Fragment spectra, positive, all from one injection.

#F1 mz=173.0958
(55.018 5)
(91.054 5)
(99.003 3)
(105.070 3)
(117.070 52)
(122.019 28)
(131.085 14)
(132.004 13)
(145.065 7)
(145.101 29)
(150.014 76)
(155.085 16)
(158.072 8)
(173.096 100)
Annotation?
Ion formula C12H13O+; adduct and structure open. May be an in-source fragment. Retention 737 s.

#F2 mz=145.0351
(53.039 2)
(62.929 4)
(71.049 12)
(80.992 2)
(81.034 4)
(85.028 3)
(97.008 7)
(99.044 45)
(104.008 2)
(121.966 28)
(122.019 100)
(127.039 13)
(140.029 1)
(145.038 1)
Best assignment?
Fragments with one fitting formula: 99.044 C5H7O2+, 71.049 C4H7O+. Retention 691 s.

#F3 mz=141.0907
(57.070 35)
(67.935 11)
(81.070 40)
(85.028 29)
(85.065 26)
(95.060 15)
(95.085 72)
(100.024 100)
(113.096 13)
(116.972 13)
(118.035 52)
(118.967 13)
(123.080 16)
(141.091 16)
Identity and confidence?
Ion formula C8H13O2+; adduct and structure open. Retention 710 s.
Peak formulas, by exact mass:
57.070 = C4H9+ (loss of C4H4O2)
81.070 = C6H9+ (loss of C2H4O2)
85.028 = C4H5O2+ (loss of C4H8)
85.065 = C5H9O+ (loss of C3H4O)
95.085 = C7H11+ (loss of CH2O2)
113.096 = C7H13O+ (loss of CO)
123.080 = C8H11O+ (loss of H2O)
141.091 = precursor

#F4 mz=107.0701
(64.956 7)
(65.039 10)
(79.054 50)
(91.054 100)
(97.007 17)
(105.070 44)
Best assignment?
Tentative composition C4H11O3+. A better scan would help confirm this. Retention 676 s.

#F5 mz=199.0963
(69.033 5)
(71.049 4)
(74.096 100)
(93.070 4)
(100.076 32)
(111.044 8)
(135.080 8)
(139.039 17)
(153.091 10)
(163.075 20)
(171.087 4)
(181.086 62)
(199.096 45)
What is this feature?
Tentative composition C10H15O4+. This spectrum alone may not be enough to confirm it. Retention 778 s.

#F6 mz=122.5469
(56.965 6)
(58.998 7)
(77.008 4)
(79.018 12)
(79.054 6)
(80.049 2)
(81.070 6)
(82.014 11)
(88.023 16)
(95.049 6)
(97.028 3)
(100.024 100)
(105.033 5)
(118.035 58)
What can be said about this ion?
Unknown. Retention 693 s.

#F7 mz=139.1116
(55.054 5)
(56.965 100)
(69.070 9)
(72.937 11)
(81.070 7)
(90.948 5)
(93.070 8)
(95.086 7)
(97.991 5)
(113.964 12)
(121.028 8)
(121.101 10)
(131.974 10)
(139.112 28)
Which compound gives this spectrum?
Ion formula C9H15O+; adduct and structure open. Much of the strong signal is not assigned to this ion. Retention 743 s.

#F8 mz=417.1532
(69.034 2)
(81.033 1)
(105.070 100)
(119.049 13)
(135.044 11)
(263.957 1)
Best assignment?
Likely formula C22H24O8 ([M+H]+, ion C22H25O8+). A better scan would help confirm this. Retention 769 s.
Peak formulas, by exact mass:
105.070 = C8H9+
119.049 = C8H7O+
135.044 = C8H7O2+

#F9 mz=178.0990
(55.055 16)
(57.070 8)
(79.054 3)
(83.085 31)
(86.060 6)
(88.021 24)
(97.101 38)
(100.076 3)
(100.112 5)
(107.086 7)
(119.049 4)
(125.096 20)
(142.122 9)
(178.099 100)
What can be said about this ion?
Likely formula C8H16ClNO ([M+H]+, ion C8H17ClNO+). Retention 760 s.
Peak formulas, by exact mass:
55.055 = C4H7+ (loss of C4H10ClNO)
57.070 = C4H9+ (loss of C4H8ClNO)
79.054 = C6H7+ (loss of C2H10ClNO)
83.085 = C6H11+ (loss of C2H6ClNO)
86.060 = C4H8NO+ (loss of C4H9Cl)
97.101 = C7H13+ (loss of CH4ClNO)
100.076 = C5H10NO+ (loss of C3H7Cl)
100.112 = C6H14N+ (loss of C2H3ClO)
142.122 = C8H16NO+ (loss of HCl)
178.099 = precursor
Chance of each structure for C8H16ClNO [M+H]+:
8-chlorooctanamide, NC(=O)CCCCCCCCl 0.34
3-chlorooctanamide, CCCCCC(Cl)CC(N)=O 0.06
other 0.60

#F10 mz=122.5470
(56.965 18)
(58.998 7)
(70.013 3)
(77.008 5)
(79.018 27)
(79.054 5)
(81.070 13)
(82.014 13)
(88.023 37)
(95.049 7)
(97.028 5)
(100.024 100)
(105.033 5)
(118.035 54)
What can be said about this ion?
Unknown. Retention 769 s.

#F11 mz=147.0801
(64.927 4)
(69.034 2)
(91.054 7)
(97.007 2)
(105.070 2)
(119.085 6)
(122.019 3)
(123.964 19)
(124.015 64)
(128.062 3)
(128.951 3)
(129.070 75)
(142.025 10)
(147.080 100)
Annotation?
Ion formula C10H11O+; adduct and structure open. Retention 732 s.

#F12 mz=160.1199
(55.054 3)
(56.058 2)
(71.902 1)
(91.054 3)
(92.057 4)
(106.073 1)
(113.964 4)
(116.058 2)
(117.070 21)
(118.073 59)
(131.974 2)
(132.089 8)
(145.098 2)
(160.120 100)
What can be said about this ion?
Ion formula C12H15+; adduct and structure open. The selected precursor is its M+1 isotope peak. Retention 731 s.

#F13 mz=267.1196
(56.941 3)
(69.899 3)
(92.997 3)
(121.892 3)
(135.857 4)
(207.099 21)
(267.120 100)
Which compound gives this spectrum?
Tentative composition C12H20NaO5+. Retention 680 s.
Peak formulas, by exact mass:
207.099 = C10H16NaO3+ (loss of C2H4O2)
267.120 = precursor

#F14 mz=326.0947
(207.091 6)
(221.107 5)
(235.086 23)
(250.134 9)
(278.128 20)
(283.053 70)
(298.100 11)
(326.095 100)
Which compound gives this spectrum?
Tentative composition C17H16N3O2S+. Retention 699 s.
Peak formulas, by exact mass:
207.091 = C14H11N2+ (loss of C3H5NO2S)
221.107 = C15H13N2+ (loss of C2H3NO2S)
235.086 = C15H11N2O+ (loss of C2H5NOS)
250.134 = C16H16N3+ (loss of CO2S)
278.128 = C17H16N3O+ (loss of OS)
283.053 = C15H11N2O2S+ (loss of C2H5N)
298.100 = C16H16N3OS+ (loss of CO)
326.095 = precursor

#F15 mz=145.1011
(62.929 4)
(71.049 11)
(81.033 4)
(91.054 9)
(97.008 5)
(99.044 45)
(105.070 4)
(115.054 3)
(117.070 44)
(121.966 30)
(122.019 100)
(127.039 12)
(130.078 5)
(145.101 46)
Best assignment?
Tentative composition C11H13+. Much of the strong signal is not assigned to this ion. Retention 736 s.

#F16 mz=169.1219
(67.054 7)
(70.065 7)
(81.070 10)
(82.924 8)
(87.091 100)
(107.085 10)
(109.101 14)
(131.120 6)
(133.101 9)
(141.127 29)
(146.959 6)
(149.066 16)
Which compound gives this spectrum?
Likely formula C10H16O2 ([M+H]+, ion C10H17O2+). Much of the strong signal is not assigned to this ion. Retention 675 s.

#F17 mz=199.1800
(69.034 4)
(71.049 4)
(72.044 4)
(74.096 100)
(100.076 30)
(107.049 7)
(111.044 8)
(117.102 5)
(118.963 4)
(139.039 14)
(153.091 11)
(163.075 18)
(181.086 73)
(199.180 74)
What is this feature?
Tentative composition C11H23N2O+. Retention 778 s.
Peak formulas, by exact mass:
71.049 = C4H7O+ (loss of C7H16N2)
72.044 = C3H6NO+ (loss of C8H17N)
74.096 = C4H12N+ (loss of C7H11NO)
100.076 = C5H10NO+ (loss of C6H13N)
107.049 = C7H7O+ (loss of C4H16N2)
117.102 = C5H13N2O+ (loss of C6H10)
199.180 = precursor
Chance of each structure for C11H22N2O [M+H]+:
3-cyclohexyl-1,1-diethylurea, CCN(CC)C(=O)NC1CCCCC1 0.10
other 0.90

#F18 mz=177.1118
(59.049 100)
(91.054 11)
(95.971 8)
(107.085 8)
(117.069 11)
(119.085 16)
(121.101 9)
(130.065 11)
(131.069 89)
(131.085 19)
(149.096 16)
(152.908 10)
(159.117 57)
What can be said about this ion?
Tentative composition C8H17O4+. Retention 697 s.

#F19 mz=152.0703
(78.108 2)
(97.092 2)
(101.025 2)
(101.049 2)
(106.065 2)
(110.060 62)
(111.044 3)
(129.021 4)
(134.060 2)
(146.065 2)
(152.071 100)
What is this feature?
Likely Acetaminophen, CC(=O)Nc1ccc(O)cc1 or a close isomer (C8H9NO2, [M+H]+). Likely class: Phenols. Retention 728 s.
Peak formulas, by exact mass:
110.060 = C6H8NO+ (loss of C2H2O)
111.044 = C6H7O2+ (loss of C2H3N)
152.071 = precursor
Chance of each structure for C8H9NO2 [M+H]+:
Acetaminophen, CC(=O)Nc1ccc(O)cc1 0.45
other 0.55

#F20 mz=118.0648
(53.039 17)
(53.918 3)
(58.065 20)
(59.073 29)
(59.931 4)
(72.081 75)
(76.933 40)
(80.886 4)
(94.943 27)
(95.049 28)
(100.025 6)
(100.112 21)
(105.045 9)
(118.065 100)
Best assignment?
Ion formula C8H8N+; adduct and structure open. Retention 724 s.

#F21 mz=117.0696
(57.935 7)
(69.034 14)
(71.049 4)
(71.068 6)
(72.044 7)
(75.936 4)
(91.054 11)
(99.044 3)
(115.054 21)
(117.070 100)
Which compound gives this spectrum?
Ion formula C9H9+; adduct and structure open. A better scan would help confirm this. Retention 738 s.

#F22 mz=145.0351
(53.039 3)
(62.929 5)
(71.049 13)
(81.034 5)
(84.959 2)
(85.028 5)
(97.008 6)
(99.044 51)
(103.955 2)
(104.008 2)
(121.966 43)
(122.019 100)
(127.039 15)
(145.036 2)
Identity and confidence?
Fragments with one fitting formula: 99.044 C5H7O2+, 71.049 C4H7O+. Retention 767 s.

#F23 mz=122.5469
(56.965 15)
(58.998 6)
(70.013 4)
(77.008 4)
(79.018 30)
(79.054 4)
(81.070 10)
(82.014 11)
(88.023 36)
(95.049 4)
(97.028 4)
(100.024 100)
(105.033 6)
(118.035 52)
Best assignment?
Unknown. Retention 744 s.

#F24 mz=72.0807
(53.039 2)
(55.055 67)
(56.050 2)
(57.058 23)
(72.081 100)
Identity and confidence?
Likely formula C4H9N ([M+H]+, ion C4H10N+). Retention 677 s.
Peak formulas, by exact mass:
55.055 = C4H7+ (loss of NH3)
72.081 = precursor
Chance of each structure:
Pyrrolidine, C1CCNC1 as [M+H]+ 0.38
1-amino-2-methylpropan-2-ol, CC(C)(O)CN as [M+H-H2O]+ 0.05
other 0.57

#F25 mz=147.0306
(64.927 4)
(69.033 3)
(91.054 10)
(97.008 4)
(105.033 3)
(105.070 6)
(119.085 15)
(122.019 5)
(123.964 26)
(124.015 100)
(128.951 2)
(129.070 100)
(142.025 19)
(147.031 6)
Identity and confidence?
Unknown. Retention 734 s.

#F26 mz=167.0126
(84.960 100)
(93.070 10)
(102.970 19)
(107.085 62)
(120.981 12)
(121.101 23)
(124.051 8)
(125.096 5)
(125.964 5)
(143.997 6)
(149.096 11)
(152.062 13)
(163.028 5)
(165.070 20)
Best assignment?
Reads as inorganic or metal-containing ion. A better scan would help confirm this. Retention 700 s.

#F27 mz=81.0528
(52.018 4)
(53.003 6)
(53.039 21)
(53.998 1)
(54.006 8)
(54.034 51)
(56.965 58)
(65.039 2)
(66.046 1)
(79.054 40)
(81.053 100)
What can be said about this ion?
Unknown. Retention 769 s.

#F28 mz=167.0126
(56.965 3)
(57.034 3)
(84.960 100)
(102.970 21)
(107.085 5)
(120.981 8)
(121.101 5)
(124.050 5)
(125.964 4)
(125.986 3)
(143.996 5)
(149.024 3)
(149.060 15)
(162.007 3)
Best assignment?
Reads as inorganic or metal-containing ion. Retention 760 s.

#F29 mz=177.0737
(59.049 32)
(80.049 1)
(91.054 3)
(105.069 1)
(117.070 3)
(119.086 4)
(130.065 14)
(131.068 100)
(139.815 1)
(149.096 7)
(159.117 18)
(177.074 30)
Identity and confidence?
Precursor loses CH2O2 to 131.068. Retention 693 s.

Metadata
Organism or sample type: Homo sapiens
Run details: material: plasma (reference material SRM 1950); method: LC-MS/MS positive, data-dependent MS2 setting IE2
Data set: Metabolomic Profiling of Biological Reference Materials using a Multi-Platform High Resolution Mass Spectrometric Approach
